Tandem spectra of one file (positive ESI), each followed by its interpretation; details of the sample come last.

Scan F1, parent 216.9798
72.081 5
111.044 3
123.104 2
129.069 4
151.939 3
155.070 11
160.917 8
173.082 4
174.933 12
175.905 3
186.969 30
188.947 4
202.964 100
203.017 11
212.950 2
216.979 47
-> Likely inorganic or metal-containing ion. (p = 0.80). Elutes at 0.7 min.

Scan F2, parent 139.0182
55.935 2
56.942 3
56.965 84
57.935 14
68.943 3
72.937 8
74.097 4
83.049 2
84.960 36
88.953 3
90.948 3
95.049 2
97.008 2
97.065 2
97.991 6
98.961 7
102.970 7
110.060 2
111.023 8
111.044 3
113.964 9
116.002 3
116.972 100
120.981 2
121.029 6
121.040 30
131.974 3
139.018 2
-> Likely inorganic or metal-containing ion. (p = 0.80). Elutes at 0.7 min.

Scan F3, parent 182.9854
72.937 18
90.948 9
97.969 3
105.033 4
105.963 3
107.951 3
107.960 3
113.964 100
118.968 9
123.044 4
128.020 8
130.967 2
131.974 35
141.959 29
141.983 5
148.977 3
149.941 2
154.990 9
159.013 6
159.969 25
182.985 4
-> Likely inorganic or metal-containing ion. (p = 0.80). Elutes at 0.7 min.

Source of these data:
Instrument: Q Exactive
Study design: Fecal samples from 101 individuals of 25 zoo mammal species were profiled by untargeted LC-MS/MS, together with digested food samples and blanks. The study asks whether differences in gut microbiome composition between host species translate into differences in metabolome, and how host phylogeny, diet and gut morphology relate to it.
Run type: blank
Method: LC-MS/MS, Q Exactive, DDA
Study: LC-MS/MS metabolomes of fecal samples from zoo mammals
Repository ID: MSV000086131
